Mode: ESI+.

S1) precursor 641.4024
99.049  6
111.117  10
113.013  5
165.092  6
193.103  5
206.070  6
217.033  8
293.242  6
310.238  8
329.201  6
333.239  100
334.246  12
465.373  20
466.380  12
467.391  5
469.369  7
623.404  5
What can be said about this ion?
Losses from the precursor: C6H8O6 to 465.373. Fragments with one fitting formula: 165.092 C10H13O2+, 111.117 C8H15+. tR 7.7 min.

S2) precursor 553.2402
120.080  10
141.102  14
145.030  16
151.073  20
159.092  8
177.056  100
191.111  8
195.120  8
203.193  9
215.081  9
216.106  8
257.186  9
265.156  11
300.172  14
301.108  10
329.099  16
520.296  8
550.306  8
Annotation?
Fragments with one fitting formula: 120.080 C8H10N+. tR 4.8 min.

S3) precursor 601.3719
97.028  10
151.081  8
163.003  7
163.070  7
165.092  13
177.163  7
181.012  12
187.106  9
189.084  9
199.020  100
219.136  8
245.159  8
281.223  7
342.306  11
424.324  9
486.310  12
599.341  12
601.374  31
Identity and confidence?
Best ion formula, uncertain: C33H54NaO8+. This scan alone may not settle the call. (p = 0.74). tR 6.7 min.
Peak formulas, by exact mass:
- m/z 601.374 C33H54NaO8+ (precursor)
- m/z 199.020 C6H8NaO6+
- m/z 181.012 C8H5O5+
- m/z 177.163 C13H21+
- m/z 97.028 C5H5O2+

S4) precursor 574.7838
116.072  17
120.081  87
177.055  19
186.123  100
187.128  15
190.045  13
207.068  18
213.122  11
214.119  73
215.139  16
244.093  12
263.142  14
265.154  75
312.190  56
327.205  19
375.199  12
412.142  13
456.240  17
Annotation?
Fragments with one fitting formula: 120.081 C8H10N+. tR 3.8 min.

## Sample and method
Source: Mus musculus
Mass spectrometer: maXis
Study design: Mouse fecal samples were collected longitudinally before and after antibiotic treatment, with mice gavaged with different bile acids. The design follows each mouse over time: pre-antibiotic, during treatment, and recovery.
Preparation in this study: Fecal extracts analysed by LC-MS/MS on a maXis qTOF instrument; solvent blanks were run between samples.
This injection: material: feces; method: maXis qTOF, LC-MS/MS; treatment: antibiotics (ampicillin, vancomycin, neomycin, metronidazole) and bile acid gavage
Data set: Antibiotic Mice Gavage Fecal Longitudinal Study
